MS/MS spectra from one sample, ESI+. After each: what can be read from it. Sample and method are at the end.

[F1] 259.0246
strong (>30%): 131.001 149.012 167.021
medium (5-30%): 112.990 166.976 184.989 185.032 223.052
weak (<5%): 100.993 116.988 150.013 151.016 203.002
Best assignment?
Reads as metal adduct ion. RT 5.9 min.

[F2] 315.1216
strong (>30%): 149.059 [C9H9O2+]
medium (5-30%): 105.032 131.001 149.010 239.043
weak (<5%): 167.021 188.958 206.972
Annotation?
[M+H]+ of C18H18O5; best candidate, uncertain: Diethylene glycol dibenzoate, O=C(OCCOCCOC(=O)c1ccccc1)c1ccccc1. RT 6.0 min.
Chance of each structure for C18H18O5 [M+H]+: Diethylene glycol dibenzoate, O=C(OCCOCCOC(=O)c1ccccc1)c1ccccc1 (0.69); not listed (0.31)

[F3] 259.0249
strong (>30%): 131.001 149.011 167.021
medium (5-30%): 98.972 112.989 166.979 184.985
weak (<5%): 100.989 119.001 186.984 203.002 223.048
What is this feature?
Reads as metal adduct ion. RT 6.4 min.

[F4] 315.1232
strong (>30%): 105.034 [C7H5O+] 149.059 [C9H9O2+]
medium (5-30%): 131.000 149.010 150.063 167.022
weak (<5%): 239.039
Best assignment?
[M+H]+ of C18H18O5; best candidate, uncertain: Diethylene glycol dibenzoate, O=C(OCCOCCOC(=O)c1ccccc1)c1ccccc1. RT 6.5 min.
Chance of each structure for C18H18O5 [M+H]+: Diethylene glycol dibenzoate, O=C(OCCOCCOC(=O)c1ccccc1)c1ccccc1 (0.69); not listed (0.31)

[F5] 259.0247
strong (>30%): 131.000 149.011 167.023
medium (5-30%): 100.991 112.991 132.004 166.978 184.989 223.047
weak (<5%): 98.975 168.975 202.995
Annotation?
Reads as metal adduct ion. RT 6.9 min.

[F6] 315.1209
strong (>30%): 105.033 [C7H5O+] 149.059 [C9H9O2+]
medium (5-30%): 131.002 149.012 150.063
weak (<5%): 167.022
Identity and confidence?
[M+H]+ of C18H18O5; best candidate, uncertain: Diethylene glycol dibenzoate, O=C(OCCOCCOC(=O)c1ccccc1)c1ccccc1. RT 6.9 min.
Chance of each structure for C18H18O5 [M+H]+: Diethylene glycol dibenzoate, O=C(OCCOCCOC(=O)c1ccccc1)c1ccccc1 (0.69); not listed (0.31)

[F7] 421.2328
strong (>30%): 146.981 [C2H5NaO4P+] 321.142 [C12H27NaO6P+] 421.233 [precursor]
medium (5-30%): 100.988 [C3HO4+] 131.001 149.012 167.022 203.042 221.053 322.145 351.963 415.971
weak (<5%): 58.962 98.977 112.991
What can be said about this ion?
Likely Tri(butoxyethyl)phosphate, CCCCOCCOP(=O)(OCCOCCCC)OCCOCCCC (C18H39O7P, [M+Na]+). Likely class: Organic phosphoric acids and derivatives. RT 7.3 min.
Chance of each structure for C18H39O7P [M+Na]+: Tri(butoxyethyl)phosphate, CCCCOCCOP(=O)(OCCOCCCC)OCCOCCCC (0.88); not listed (0.12)

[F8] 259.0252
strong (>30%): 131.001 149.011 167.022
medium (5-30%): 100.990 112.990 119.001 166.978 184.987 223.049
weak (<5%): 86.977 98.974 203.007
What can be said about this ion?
Reads as metal adduct ion. RT 7.5 min.

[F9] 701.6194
strong (>30%): 384.326 [C26H42NO+] 385.329 401.352 [C26H45N2O+] 665.595 [C44H77N2O2+ loss of 2 H2O]
medium (5-30%): 355.296 [C20H39N2O3+] 367.297 [C21H39N2O3+] 402.355 666.600 698.467 699.478 699.974
weak (<5%): 105.067 131.088 356.303 386.329 698.976
What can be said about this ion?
Tentative composition C44H81N2O4+. Likely class: Fatty Acyls. RT 9.6 min.
Chance of each structure for C44H80N2O4 [M+H]+: CCCCCCC(O)CCCCCCCCCCC(=O)NCc1cccc(CNC(=O)CCCCCCCCCCC(O)CCCCCC)c1 (0.28); CCCCCCC(O)CCCCCCCCCCC(=O)NCc1ccc(CNC(=O)CCCCCCCCCCC(O)CCCCCC)cc1 (0.17); CCCCCCCC(O)CCCCCCCCCC(=O)NCc1cccc(CNC(=O)CCCCCCCCCC(O)CCCCCCC)c1 (0.03); not listed (0.52)

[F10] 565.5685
strong (>30%): 282.279 [C18H36NO+] 310.311 [C20H40NO+] 327.338 [C20H43N2O+]
medium (5-30%): 281.298 [C18H37N2+] 283.282 299.304 [C18H39N2O+] 300.307 309.327 [C20H41N2+] 311.313 328.340 565.565 [precursor]
weak (<5%): 203.049 310.244 547.556
Best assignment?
Tentatively N-[2-(hexadecanoylamino)ethyl]octadecanamide, CCCCCCCCCCCCCCCCCC(=O)NCCNC(=O)CCCCCCCCCCCCCCC or a related isomer (C36H72N2O2, [M+H]+). Likely class: Fatty Acyls. RT 10.2 min.
Chance of each structure for C36H72N2O2 [M+H]+: N-[2-(hexadecanoylamino)ethyl]octadecanamide, CCCCCCCCCCCCCCCCCC(=O)NCCNC(=O)CCCCCCCCCCCCCCC (0.43); not listed (0.57)

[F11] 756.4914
strong (>30%): 756.492 [precursor]
medium (5-30%): 337.105 [C20H17O5+] 733.499
What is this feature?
Tentative composition C40H70NO12+. This scan alone may not settle the call. RT 10.3 min.

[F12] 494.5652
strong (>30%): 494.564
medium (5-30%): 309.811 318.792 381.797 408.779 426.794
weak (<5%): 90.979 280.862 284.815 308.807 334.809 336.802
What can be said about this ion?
Reads as inorganic or metal-containing ion. RT 11.0 min.

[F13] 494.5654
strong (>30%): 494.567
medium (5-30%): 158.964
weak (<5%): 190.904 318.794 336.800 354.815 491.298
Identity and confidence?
Reads as inorganic or metal-containing ion. This scan alone may not settle the call. RT 11.5 min.

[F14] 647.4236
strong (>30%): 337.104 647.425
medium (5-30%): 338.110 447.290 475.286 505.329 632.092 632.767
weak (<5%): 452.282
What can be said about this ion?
Tentative formulas, best first: C41H60O4P+ (score 0.08, explains 78%). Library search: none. RT 11.5 min.

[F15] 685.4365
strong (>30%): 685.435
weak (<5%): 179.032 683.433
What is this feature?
Composition C42H63NaO4P+; not identified further. This ion alone may not settle the call. RT 11.8 min.

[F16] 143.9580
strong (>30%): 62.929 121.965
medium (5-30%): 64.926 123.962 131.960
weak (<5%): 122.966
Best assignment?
Reads as inorganic or metal-containing ion. RT 12.0 min.

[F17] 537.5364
strong (>30%): 282.279 [C18H36NO+]
medium (5-30%): 281.295 [C18H37N2+] 283.283 299.306 [C18H39N2O+] 300.309
weak (<5%): 135.003 254.249 284.288 537.536 [precursor]
Best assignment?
Tentatively N-[2-(hexadecanoylamino)ethyl]hexadecanamide, CCCCCCCCCCCCCCCC(=O)NCCNC(=O)CCCCCCCCCCCCCCC or a related isomer (C34H68N2O2, [M+H]+). Likely class: Fatty Acyls. RT 12.0 min.
Chance of each structure for C34H68N2O2 [M+H]+: N-[2-(hexadecanoylamino)ethyl]hexadecanamide, CCCCCCCCCCCCCCCC(=O)NCCNC(=O)CCCCCCCCCCCCCCC (0.68); not listed (0.32)

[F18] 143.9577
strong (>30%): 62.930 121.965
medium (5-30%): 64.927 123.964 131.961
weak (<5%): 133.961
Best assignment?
Reads as inorganic or metal-containing ion. RT 12.5 min.

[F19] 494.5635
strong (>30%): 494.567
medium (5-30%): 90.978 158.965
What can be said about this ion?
Tentative composition C34H72N+. This scan alone may not settle the call. RT 12.6 min.

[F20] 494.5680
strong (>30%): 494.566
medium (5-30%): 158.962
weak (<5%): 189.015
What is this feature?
Composition C34H72N+; not identified further. This scan alone may not settle the call. RT 12.6 min.

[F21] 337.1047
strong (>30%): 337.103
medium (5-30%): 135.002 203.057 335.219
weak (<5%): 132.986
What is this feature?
Tentative composition C18H18NaO5+. This scan alone may not settle the call. RT 12.8 min.

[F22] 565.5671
strong (>30%): 226.950 282.279 [C18H36NO+] 310.310 [C20H40NO+]
medium (5-30%): 90.976 158.962 184.889 281.293 283.283 299.306 [C18H39N2O+] 300.310 309.331 311.313 327.338 [C20H43N2O+] 328.340 365.102
weak (<5%): 135.002 565.567 [precursor]
Identity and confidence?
Tentatively N-[2-(hexadecanoylamino)ethyl]octadecanamide, CCCCCCCCCCCCCCCCCC(=O)NCCNC(=O)CCCCCCCCCCCCCCC or a related isomer (C36H72N2O2, [M+H]+). This scan alone may not settle the call. RT 13.1 min.
Chance of each structure for C36H72N2O2 [M+H]+: N-[2-(hexadecanoylamino)ethyl]octadecanamide, CCCCCCCCCCCCCCCCCC(=O)NCCNC(=O)CCCCCCCCCCCCCCC (0.59); not listed (0.41)

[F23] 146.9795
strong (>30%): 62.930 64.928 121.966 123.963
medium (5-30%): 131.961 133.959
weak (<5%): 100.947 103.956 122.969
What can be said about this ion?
Reads as inorganic or metal-containing ion. RT 13.1 min.

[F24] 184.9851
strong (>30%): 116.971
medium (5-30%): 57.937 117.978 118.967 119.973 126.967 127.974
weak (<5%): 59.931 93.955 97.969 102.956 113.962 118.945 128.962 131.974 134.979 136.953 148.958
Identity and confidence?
Reads as inorganic or metal-containing ion. RT 13.2 min.

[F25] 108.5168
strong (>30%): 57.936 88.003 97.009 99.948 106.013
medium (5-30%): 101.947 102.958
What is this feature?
Reads as inorganic or metal-containing ion. This scan alone may not settle the call. RT 13.2 min.

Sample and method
MS platform: maXis
Run type: blank
Method: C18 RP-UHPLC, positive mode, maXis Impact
Dataset: GFOP - Food - Plate3 fermentedLQ
Accession: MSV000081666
